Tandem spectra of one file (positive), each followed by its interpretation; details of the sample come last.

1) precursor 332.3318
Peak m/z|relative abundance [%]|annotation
91.0542|5|C7H7+
111.0442|3|
119.0856|100|C9H11+
125.0598|10|
153.0547|24|
171.0653|7|
185.0809|7|
212.2374|14|C14H30N+
214.2530|3|
332.3315|51|C23H42N+ (precursor)
ID: [M]+ of C23H42N; a weak lead is dodecyl-[(4-ethylphenyl)methyl]-dimethylazanium, CCCCCCCCCCCC[N+](C)(C)Cc1ccc(CC)cc1 or something close to it. Class: Benzene and substituted derivatives. tR 10.5 min.
Chance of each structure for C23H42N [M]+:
- dodecyl-[(4-ethylphenyl)methyl]-dimethylazanium, CCCCCCCCCCCC[N+](C)(C)Cc1ccc(CC)cc1, p=0.69
- not listed, p=0.31

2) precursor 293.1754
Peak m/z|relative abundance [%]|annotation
133.1013|5|C10H13+
161.0963|10|C11H13O+
177.0912|18|C11H13O2+
203.1068|7|C13H15O2+
209.1174|6|C12H17O3+
219.1382|5|C14H19O2+
233.1538|6|C15H21O2+
251.1644|7|C15H23O3+
261.1489|100|C16H21O3+
293.1750|19|C17H25O4+ (precursor)
ID: C17H25O4+; most likely C17H24O4 as [M+H]+. No structure assigned. tR 10.5 min.

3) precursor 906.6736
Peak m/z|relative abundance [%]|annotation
87.0442|6|C4H7O2+
99.0805|11|C6H11O+
101.0961|6|C6H13O+
115.0755|23|C6H11O2+
117.0911|100|C6H13O2+
175.1331|39|C9H19O3+
184.0733|6|
233.1752|15|C12H25O4+
291.2157|4|
447.3459|4|
ID: Likely CC(O)COC(C)COC(C)COC(C)COC(C)COC(C)COC(C)COC(C)COC(C)COC(C)COC(C)COC(C)COC(C)COC(C)COC(C)CO (C45H92O16, [M+NH4]+). Class: Organooxygen compounds. tR 10.5 min.
Chance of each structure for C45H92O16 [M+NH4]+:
- CC(O)COC(C)COC(C)COC(C)COC(C)COC(C)COC(C)COC(C)COC(C)COC(C)COC(C)COC(C)COC(C)COC(C)COC(C)CO, p=0.76
- not listed, p=0.24

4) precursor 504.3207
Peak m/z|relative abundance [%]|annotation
89.0598|26|C4H9O2+
133.0859|15|C6H13O3+
165.1275|24|C11H17O+
174.9526|100|
221.1175|29|C13H17O3+
235.1694|13|C15H23O2+
249.1851|42|C16H25O2+
267.1956|23|C16H27O3+
277.1800|44|C17H25O3+
407.3370|23|C22H47O6+
ID: Composition C22H50NO9S+; not identified further. Class: Organic sulfuric acids and derivatives. A better scan would help confirm this. tR 10.6 min.

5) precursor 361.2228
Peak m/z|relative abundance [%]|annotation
81.0702|8|C6H9+
93.0700|7|C7H9+
95.0856|12|C7H11+
97.0649|16|C6H9O+
107.0857|9|C8H11+
109.0650|7|C7H9O+
109.1014|10|C8H13+
123.0805|8|
129.0184|100|C5H5O4+
185.0811|46|C9H13O4+
ID: [M+H]+ of C18H32O7; a weak lead is Tributyl citrate, CCCCOC(=O)CC(O)(CC(=O)OCCCC)C(=O)OCCCC or something close to it. tR 10.6 min.

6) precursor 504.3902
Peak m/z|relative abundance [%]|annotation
85.1013|4|C6H13+
89.0598|12|
95.0856|3|C7H11+
104.1071|13|
133.0860|7|
192.1231|10|C8H18NO4+
239.1491|3|C10H23O6+
313.2739|5|C19H37O3+
407.3370|10|C22H47O6+
504.3901|100|C27H54NO7+ (precursor)
ID: Best ion formula, uncertain: C27H54NO7+. This spectrum alone may not be enough to confirm it. tR 10.6 min.

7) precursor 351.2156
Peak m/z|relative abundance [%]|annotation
95.0857|4|C7H11+
109.1013|5|C8H13+
121.1014|4|
123.0806|4|
133.1012|4|C10H13+
193.1226|15|C12H17O2+
221.1174|21|C13H17O3+
239.0894|4|
295.1546|4|C16H23O5+
351.2150|100|C20H31O5+ (precursor)
ID: Best ion formula, uncertain: C20H31O5+. A better scan would help confirm this. tR 10.6 min.

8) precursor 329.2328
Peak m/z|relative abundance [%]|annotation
81.0702|19|C6H9+
93.0700|25|C7H9+
95.0857|30|C7H11+
109.1014|18|C8H13+
117.0548|62|C5H9O3+
119.0857|19|C9H11+
123.0806|18|
139.0756|75|C8H11O2+
167.0705|100|C9H11O3+
297.1855|18|
ID: Best ion formula, uncertain: C18H33O5+. tR 10.6 min.

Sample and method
Source given for the study: environmental samples
Acquired on: Q Exactive
Preparation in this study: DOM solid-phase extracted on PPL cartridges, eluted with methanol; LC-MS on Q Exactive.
Extract: PPL solid-phase extraction, methanol
Material: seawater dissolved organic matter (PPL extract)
Setting: water depth 2 m
Data set: DOM - Patagonia Fjord
MassIVE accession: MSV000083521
